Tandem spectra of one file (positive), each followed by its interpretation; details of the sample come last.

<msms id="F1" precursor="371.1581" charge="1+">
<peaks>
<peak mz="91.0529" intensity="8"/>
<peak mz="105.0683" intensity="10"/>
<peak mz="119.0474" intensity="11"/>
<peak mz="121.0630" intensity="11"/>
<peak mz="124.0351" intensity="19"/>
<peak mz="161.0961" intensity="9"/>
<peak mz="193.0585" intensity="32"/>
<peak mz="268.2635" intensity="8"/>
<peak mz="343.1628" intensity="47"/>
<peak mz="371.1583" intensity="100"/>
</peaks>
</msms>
Mass differences fit CO to 343.1628. By mass alone: 161.0961 C11H13O+. tR 11.4 min.

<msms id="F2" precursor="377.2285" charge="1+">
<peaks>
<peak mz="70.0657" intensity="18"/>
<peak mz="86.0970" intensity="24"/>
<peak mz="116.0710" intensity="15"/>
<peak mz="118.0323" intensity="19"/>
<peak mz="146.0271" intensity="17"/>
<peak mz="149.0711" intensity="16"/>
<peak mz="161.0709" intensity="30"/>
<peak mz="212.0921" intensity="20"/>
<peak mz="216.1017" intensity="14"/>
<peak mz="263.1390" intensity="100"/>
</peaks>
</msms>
By mass alone: 161.0709 C9H9N2O+, 116.0710 C5H10NO2+, 86.0970 C5H12N+, 70.0657 C4H8N+. Often a marker: 86.0970 (leucine or isoleucine immonium), 70.0657 (proline immonium); isomers are possible. Ranked ion formulas (unconfirmed): C17H33N2O7+ (score 0.17, explains 55%). tR 11.5 min.

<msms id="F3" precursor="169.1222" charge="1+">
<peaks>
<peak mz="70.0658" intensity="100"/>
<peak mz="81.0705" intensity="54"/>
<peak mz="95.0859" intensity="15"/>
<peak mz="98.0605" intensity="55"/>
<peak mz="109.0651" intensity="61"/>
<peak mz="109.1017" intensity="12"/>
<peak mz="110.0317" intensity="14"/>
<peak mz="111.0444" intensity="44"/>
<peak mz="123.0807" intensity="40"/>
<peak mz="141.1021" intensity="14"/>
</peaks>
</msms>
Mass differences fit C2H6O to 123.0807, C2H4O2 to 109.1017. By mass alone: 141.1021 C7H13N2O+, 123.0807 C8H11O+, 111.0444 C6H7O2+, 109.1017 C8H13+, 109.0651 C7H9O+, 98.0605 C5H8NO+, 95.0859 C7H11+, 81.0705 C6H9+. tR 11.5 min.

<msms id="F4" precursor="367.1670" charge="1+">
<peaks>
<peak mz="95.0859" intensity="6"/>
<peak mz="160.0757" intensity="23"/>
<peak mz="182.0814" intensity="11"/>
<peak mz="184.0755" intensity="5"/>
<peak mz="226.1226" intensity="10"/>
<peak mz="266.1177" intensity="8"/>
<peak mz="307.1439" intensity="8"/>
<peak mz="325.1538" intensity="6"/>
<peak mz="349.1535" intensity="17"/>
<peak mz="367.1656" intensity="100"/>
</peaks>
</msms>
Tentative composition C21H23N2O4+. tR 11.6 min.
Peaks: m/z 95.0859 C7H11+; m/z 160.0757 C10H10NO+; m/z 182.0814 C9H12NO3+; m/z 184.0755 C12H10NO+; m/z 226.1226 C15H16NO+; m/z 266.1177 C17H16NO2+; m/z 307.1439 C19H19N2O2+; m/z 367.1656 C21H23N2O4+ precursor

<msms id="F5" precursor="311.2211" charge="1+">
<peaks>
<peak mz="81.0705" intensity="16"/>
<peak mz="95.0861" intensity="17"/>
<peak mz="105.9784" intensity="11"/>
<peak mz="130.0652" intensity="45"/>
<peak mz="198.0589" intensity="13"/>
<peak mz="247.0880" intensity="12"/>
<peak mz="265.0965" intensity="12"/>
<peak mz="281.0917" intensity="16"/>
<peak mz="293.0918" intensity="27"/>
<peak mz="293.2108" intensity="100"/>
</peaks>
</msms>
Tentative composition C18H31O4+. tR 11.6 min.
Peaks: m/z 81.0705 C6H9+; m/z 95.0861 C7H11+; m/z 293.2108 C18H29O3+

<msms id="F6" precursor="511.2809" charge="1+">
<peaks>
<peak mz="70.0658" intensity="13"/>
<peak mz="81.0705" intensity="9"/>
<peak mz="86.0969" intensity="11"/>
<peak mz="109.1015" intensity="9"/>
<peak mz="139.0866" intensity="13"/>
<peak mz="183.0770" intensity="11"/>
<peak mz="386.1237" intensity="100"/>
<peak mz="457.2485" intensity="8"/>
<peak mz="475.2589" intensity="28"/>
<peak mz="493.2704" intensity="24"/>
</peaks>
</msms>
C29H39N2O6+; most likely C29H38N2O6 as [M+H]+. No structure assigned. This scan alone may not settle the call. tR 11.6 min.
Peaks: m/z 70.0658 C4H8N+; m/z 81.0705 C6H9+; m/z 86.0969 C5H12N+; m/z 109.1015 C8H13+; m/z 139.0866 C7H11N2O+; m/z 183.0770 C8H11N2O3+; m/z 457.2485 C29H33N2O3+; m/z 475.2589 C29H35N2O4+; m/z 493.2704 C29H37N2O5+

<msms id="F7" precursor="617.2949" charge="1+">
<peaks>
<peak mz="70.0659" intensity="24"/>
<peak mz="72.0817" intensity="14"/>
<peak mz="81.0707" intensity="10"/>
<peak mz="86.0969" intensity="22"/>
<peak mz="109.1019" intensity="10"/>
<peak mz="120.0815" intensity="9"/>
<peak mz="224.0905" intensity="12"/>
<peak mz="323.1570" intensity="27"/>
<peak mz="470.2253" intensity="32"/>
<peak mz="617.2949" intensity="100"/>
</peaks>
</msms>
C32H42N4NaO7+; most likely C32H42N4O7 as [M+Na]+. No structure assigned. Likely class: Carboxylic acids and derivatives. tR 11.7 min.
Peaks: m/z 70.0659 C4H8N+; m/z 72.0817 C4H10N+; m/z 81.0707 C6H9+; m/z 86.0969 C5H12N+; m/z 109.1019 C8H13+; m/z 120.0815 C8H10N+; m/z 323.1570 C11H23N4O7+; m/z 617.2949 C32H42N4NaO7+ precursor

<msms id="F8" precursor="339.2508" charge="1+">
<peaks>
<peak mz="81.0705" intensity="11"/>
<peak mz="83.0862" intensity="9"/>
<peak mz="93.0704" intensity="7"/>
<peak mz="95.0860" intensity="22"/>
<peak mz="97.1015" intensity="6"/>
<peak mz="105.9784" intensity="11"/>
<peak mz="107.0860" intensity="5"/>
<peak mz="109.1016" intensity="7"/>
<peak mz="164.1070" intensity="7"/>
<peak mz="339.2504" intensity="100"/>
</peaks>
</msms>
By mass alone: 109.1016 C8H13+, 107.0860 C8H11+, 97.1015 C7H13+, 95.0860 C7H11+, 93.0704 C7H9+, 81.0705 C6H9+. tR 11.7 min.

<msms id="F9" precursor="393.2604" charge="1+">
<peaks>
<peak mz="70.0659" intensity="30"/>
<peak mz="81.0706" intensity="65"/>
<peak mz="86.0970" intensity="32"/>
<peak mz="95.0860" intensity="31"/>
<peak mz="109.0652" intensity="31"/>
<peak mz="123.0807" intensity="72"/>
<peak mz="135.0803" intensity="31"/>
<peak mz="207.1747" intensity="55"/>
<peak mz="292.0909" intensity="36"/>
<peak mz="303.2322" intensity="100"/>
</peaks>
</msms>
By mass alone: 135.0803 C9H11O+, 123.0807 C8H11O+, 109.0652 C7H9O+, 95.0860 C7H11+, 86.0970 C5H12N+. tR 11.7 min.

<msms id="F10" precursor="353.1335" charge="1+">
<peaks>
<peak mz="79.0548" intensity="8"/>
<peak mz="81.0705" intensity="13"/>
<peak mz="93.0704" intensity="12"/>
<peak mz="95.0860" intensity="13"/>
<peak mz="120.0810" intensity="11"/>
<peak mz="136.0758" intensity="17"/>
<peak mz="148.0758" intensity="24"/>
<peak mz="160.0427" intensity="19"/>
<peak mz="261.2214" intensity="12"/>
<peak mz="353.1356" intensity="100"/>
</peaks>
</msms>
By mass alone: 136.0758 C8H10NO+, 120.0810 C8H10N+, 95.0860 C7H11+, 93.0704 C7H9+, 81.0705 C6H9+, 79.0548 C6H7+. Often a marker: 136.0758 (tyrosine immonium), 120.0810 (phenylalanine immonium); isomers are possible. tR 11.8 min.

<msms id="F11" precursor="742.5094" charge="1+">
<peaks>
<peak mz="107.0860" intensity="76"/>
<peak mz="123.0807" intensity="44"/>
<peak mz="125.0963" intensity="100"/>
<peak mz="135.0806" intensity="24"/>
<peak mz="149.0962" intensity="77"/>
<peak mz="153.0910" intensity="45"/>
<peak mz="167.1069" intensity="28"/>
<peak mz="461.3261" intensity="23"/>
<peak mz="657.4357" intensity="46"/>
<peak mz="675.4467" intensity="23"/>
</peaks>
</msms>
[M+NH4]+ of C40H68O11; best candidate, uncertain: Nigericin, COC1CC(CC2CCC(C)C(C(C)C(=O)O)O2)OC2(OC(C)(C3CCC(C)(C4OC(C5OC(O)(CO)C(C)CC5C)CC4C)O3)CC2C)C1C. tR 11.9 min.
Chance of each structure for C40H68O11 [M+NH4]+: Nigericin, COC1CC(CC2CCC(C)C(C(C)C(=O)O)O2)OC2(OC(C)(C3CCC(C)(C4OC(C5OC(O)(CO)C(C)CC5C)CC4C)O3)CC2C)C1C (0.53); Abierixin, COC1CC(CC(O)CCC(C)C=C(C)C(=O)O)OC2(OC(C)(C3CCC(C)(C4OC(C5OC(O)(CO)C(C)CC5C)CC4C)O3)CC2C)C1C (0.12); CC1CC(C)C(O)(CO)OC1C1CC(C)C(C2(C)CCC(C3(C)CC(C)C4(OC(CC5CCC(C)C(C(C)C(=O)O)O5)CC(CO)C4C)O3)O2)O1 (0.04); not listed (0.31)
Peaks: m/z 107.0860 C8H11+; m/z 123.0807 C8H11O+; m/z 125.0963 C8H13O+; m/z 135.0806 C9H11O+; m/z 149.0962 C10H13O+; m/z 153.0910 C9H13O2+; m/z 167.1069 C10H15O2+; m/z 461.3261 C28H45O5+; m/z 657.4357 C39H61O8+; m/z 675.4467 C39H63O9+

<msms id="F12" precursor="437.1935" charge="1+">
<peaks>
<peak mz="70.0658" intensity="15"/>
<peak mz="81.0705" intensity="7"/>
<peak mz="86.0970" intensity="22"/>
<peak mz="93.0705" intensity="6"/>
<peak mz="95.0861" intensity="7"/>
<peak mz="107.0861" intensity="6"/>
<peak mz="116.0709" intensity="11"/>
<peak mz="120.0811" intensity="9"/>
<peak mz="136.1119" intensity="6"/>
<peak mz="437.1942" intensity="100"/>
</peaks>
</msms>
By mass alone: 136.1119 C9H14N+, 120.0811 C8H10N+, 116.0709 C5H10NO2+, 107.0861 C8H11+, 95.0861 C7H11+, 93.0705 C7H9+, 86.0970 C5H12N+. Often a marker: 120.0811 (phenylalanine immonium); isomers are possible. tR 11.9 min.

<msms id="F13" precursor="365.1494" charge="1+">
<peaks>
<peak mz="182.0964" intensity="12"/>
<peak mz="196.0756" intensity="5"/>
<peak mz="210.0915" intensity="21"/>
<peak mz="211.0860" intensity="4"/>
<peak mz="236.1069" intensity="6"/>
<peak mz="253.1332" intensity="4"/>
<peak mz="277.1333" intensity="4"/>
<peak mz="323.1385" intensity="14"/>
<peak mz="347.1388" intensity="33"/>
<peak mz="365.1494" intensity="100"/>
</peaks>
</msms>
C21H21N2O4+; most likely C21H20N2O4 as [M+H]+. No structure assigned. tR 11.9 min.
Peaks: m/z 182.0964 C13H12N+; m/z 196.0756 C13H10NO+; m/z 210.0915 C14H12NO+; m/z 211.0860 C13H11N2O+; m/z 236.1069 C16H14NO+; m/z 253.1332 C16H17N2O+; m/z 277.1333 C18H17N2O+; m/z 347.1388 C21H19N2O3+; m/z 365.1494 C21H21N2O4+ precursor

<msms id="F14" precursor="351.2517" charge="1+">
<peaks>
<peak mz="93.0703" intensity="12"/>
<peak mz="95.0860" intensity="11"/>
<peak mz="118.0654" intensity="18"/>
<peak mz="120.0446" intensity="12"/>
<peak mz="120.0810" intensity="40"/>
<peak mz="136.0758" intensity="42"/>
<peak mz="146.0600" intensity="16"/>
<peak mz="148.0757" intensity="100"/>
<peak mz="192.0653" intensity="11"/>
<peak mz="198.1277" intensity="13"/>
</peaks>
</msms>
By mass alone: 146.0600 C9H8NO+, 136.0758 C8H10NO+, 120.0810 C8H10N+, 118.0654 C8H8N+, 95.0860 C7H11+, 93.0703 C7H9+. Often a marker: 136.0758 (tyrosine immonium), 120.0810 (phenylalanine immonium); isomers are possible. tR 12.0 min.

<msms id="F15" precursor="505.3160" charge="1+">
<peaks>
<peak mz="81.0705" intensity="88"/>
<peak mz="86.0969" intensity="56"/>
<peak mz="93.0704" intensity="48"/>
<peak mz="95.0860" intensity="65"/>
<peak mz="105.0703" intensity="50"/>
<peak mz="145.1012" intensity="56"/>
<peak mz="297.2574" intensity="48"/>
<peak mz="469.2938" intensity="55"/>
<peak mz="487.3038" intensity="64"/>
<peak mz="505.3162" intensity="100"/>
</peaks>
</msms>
By mass alone: 145.1012 C11H13+, 105.0703 C8H9+, 95.0860 C7H11+, 93.0704 C7H9+, 86.0969 C5H12N+, 81.0705 C6H9+. Often a marker: 86.0969 (leucine or isoleucine immonium); isomers are possible. tR 12.1 min.

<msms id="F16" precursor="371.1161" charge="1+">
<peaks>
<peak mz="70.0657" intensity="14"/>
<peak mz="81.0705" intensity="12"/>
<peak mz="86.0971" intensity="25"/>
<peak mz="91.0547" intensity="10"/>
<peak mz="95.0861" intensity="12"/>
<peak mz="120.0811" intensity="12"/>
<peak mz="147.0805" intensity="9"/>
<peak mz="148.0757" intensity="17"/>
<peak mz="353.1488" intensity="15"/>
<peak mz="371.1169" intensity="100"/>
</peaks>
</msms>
By mass alone: 148.0757 C9H10NO+, 120.0811 C8H10N+, 95.0861 C7H11+, 91.0547 C7H7+, 81.0705 C6H9+, 70.0657 C4H8N+. Often a marker: 120.0811 (phenylalanine immonium), 91.0547 (benzyl or tropylium), 70.0657 (proline immonium); isomers are possible. tR 12.1 min.

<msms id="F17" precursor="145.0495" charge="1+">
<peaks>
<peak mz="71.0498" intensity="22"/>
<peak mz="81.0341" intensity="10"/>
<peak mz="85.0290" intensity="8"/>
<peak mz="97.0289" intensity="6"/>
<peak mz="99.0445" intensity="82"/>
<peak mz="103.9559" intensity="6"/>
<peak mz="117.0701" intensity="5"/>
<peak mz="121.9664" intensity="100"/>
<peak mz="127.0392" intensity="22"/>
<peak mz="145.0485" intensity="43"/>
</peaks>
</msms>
The ion is C6H9O4+. tR 12.2 min.
Peaks: m/z 71.0498 C4H7O+; m/z 81.0341 C5H5O+; m/z 85.0290 C4H5O2+; m/z 97.0289 C5H5O2+; m/z 99.0445 C5H7O2+; m/z 127.0392 C6H7O3+; m/z 145.0485 C6H9O4+ precursor

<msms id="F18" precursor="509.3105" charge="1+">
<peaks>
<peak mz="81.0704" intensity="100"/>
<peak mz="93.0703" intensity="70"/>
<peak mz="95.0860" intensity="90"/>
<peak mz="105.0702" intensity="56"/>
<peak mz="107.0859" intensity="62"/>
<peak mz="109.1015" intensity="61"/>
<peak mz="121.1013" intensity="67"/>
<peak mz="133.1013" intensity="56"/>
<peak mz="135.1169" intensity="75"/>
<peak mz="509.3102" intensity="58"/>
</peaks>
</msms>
[M+H-H2O]+ of C28H46O9; a weak lead is Butyrolactol A, CC(CC=CC=CCCC=CC=CCCC(C)(C)C)C(O)C(O)C(O)C(O)C(O)C1OC(=O)C(O)C1O or something close to it. tR 12.2 min.
Chance of each structure for C28H46O9 [M+H-H2O]+: Butyrolactol A, CC(CC=CC=CCCC=CC=CCCC(C)(C)C)C(O)C(O)C(O)C(O)C(O)C1OC(=O)C(O)C1O (0.63); not listed (0.37)
Peaks: m/z 81.0704 C6H9+; m/z 93.0703 C7H9+; m/z 95.0860 C7H11+; m/z 105.0702 C8H9+; m/z 107.0859 C8H11+; m/z 109.1015 C8H13+; m/z 121.1013 C9H13+; m/z 133.1013 C10H13+; m/z 135.1169 C10H15+; m/z 509.3102 C28H45O8+ precursor

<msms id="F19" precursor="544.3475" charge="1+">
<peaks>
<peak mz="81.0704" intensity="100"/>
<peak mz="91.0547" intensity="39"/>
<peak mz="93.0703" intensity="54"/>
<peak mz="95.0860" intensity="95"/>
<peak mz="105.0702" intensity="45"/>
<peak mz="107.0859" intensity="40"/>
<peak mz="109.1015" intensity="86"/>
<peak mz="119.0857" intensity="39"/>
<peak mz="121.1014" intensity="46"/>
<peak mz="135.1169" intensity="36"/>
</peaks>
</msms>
C28H50NO9+; most likely C28H46O9 as [M+NH4]+. No structure assigned. tR 12.2 min.
Chance of each structure for C28H46O9 [M+NH4]+: Butyrolactol A, CC(CC=CC=CCCC=CC=CCCC(C)(C)C)C(O)C(O)C(O)C(O)C(O)C1OC(=O)C(O)C1O (0.12); not listed (0.88)
Peaks: m/z 81.0704 C6H9+; m/z 91.0547 C7H7+; m/z 93.0703 C7H9+; m/z 95.0860 C7H11+; m/z 105.0702 C8H9+; m/z 107.0859 C8H11+; m/z 109.1015 C8H13+; m/z 119.0857 C9H11+; m/z 121.1014 C9H13+; m/z 135.1169 C10H15+

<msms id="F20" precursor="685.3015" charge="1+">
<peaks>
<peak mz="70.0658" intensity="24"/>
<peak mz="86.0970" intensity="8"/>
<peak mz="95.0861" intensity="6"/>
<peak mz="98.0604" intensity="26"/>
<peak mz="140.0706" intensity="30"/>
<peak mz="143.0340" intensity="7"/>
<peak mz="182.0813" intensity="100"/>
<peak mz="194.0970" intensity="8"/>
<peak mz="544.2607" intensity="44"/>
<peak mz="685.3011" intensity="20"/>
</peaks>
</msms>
By mass alone: 143.0340 C6H7O4+, 140.0706 C7H10NO2+, 98.0604 C5H8NO+, 95.0861 C7H11+, 86.0970 C5H12N+. tR 12.2 min.

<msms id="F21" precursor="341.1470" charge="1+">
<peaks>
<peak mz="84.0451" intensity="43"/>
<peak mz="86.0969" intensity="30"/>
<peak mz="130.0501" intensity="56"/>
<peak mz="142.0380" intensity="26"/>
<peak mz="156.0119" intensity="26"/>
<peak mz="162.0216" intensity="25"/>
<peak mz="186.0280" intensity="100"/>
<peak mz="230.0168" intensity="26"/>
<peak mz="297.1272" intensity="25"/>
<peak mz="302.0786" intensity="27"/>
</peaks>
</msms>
By mass alone: 130.0501 C5H8NO3+, 86.0969 C5H12N+. Often a marker: 86.0969 (leucine or isoleucine immonium); isomers are possible. tR 12.2 min.

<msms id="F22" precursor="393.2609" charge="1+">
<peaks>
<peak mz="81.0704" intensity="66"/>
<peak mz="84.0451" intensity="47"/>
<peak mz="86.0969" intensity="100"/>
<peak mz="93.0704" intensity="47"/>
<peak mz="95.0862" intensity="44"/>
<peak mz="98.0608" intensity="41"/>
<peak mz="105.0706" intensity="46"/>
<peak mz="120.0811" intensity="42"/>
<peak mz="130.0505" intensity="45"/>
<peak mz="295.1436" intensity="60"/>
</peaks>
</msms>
By mass alone: 130.0505 C5H8NO3+, 120.0811 C8H10N+, 93.0704 C7H9+, 86.0969 C5H12N+, 81.0704 C6H9+. Often a marker: 120.0811 (phenylalanine immonium), 86.0969 (leucine or isoleucine immonium); isomers are possible. tR 12.3 min.

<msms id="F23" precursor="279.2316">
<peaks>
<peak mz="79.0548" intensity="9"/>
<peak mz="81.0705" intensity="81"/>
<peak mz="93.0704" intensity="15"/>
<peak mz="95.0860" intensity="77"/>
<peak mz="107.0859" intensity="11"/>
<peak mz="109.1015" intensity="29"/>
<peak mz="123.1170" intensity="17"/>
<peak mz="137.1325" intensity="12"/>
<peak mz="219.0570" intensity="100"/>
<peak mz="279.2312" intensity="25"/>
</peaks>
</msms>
The ion is C18H31O2+. tR 12.4 min.
Peaks: m/z 79.0548 C6H7+; m/z 81.0705 C6H9+; m/z 93.0704 C7H9+; m/z 95.0860 C7H11+; m/z 107.0859 C8H11+; m/z 109.1015 C8H13+; m/z 123.1170 C9H15+; m/z 137.1325 C10H17+; m/z 279.2312 C18H31O2+ precursor

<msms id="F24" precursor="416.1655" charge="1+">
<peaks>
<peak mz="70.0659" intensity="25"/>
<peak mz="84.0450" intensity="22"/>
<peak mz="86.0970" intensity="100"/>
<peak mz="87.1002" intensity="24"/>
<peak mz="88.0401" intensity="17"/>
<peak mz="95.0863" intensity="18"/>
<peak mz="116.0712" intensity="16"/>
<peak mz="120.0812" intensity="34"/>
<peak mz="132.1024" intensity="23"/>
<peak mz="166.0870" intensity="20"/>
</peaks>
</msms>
By mass alone: 166.0870 C9H12NO2+, 132.1024 C6H14NO2+, 120.0812 C8H10N+, 116.0712 C5H10NO2+, 86.0970 C5H12N+, 84.0450 C4H6NO+. Often a marker: 120.0812 (phenylalanine immonium), 86.0970 (leucine or isoleucine immonium), 84.0450 (glutamate or glutamine fragment); isomers are possible. tR 12.5 min.

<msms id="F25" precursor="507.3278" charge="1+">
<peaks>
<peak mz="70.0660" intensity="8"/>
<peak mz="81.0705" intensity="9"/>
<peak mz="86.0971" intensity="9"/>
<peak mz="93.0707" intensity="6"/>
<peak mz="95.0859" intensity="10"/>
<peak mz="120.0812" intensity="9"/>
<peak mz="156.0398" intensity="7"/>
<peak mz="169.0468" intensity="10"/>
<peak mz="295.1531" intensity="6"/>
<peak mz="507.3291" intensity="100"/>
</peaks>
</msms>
By mass alone: 120.0812 C8H10N+, 95.0859 C7H11+, 81.0705 C6H9+. Often a marker: 120.0812 (phenylalanine immonium); isomers are possible. tR 12.5 min.

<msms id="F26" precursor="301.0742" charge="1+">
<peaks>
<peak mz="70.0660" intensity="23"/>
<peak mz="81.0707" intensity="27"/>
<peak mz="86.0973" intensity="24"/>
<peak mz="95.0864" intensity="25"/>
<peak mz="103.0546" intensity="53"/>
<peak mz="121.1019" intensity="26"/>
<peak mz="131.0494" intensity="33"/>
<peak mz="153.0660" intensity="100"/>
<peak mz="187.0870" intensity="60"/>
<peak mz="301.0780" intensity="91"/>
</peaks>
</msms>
By mass alone: 121.1019 C9H13+, 103.0546 C8H7+. Ranked ion formulas (unconfirmed): C16H14ClN2O2+ (score 0.11, explains 47%). tR 12.5 min.

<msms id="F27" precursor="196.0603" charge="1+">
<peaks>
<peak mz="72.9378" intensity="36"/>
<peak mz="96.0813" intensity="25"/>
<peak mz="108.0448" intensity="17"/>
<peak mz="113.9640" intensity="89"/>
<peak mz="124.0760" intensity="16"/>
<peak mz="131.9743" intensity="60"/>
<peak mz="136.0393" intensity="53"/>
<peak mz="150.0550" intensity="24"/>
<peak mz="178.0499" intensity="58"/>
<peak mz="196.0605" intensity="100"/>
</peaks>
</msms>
The ion is C9H10NO4+. tR 12.5 min.

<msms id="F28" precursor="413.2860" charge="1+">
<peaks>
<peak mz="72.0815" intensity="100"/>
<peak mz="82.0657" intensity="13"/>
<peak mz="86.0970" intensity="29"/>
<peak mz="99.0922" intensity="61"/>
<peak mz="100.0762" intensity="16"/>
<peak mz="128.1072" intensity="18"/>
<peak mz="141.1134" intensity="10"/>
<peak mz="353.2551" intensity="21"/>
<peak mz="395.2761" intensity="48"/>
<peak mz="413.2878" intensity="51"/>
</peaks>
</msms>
[M+H]+ of C19H36N6O4; probably Leupeptin analogue LVR (or VLR), CC(=O)NC(CC(C)C)C(=O)NC(C(=O)NC(C=O)CCCN=C(N)N)C(C)C or a near isomer. Likely class: Carboxylic acids and derivatives. tR 12.5 min.
Peaks: m/z 72.0815 C4H10N+; m/z 82.0657 C5H8N+; m/z 86.0970 C5H12N+; m/z 99.0922 C5H11N2+; m/z 100.0762 C5H10NO+; m/z 128.1072 C7H14NO+; m/z 141.1134 C6H13N4+; m/z 353.2551 C18H33N4O3+; m/z 395.2761 C19H35N6O3+; m/z 413.2878 C19H37N6O4+ precursor

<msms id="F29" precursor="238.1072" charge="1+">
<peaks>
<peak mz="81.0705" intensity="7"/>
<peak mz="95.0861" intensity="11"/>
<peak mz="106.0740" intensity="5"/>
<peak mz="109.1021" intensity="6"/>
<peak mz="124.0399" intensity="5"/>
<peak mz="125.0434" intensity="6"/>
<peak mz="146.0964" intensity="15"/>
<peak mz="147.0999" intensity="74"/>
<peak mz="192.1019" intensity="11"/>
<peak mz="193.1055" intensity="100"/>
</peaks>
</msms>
Tentative composition C12H16NO4+. Much of the strong signal is not assigned to this ion. tR 12.6 min.

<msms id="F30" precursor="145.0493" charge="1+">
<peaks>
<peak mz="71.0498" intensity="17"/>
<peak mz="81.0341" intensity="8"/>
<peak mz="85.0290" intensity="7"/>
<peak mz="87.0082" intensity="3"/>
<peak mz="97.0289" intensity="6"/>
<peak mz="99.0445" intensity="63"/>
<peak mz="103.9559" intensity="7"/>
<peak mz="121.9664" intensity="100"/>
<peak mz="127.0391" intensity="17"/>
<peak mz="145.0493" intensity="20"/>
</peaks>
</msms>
The ion is C6H9O4+. tR 12.6 min.

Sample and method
Sample origin: Streptomyces cattleya
Mass spectrometer: Q Exactive
Medium: R5A
Extract: methanol
Genotype: wild type
Dataset: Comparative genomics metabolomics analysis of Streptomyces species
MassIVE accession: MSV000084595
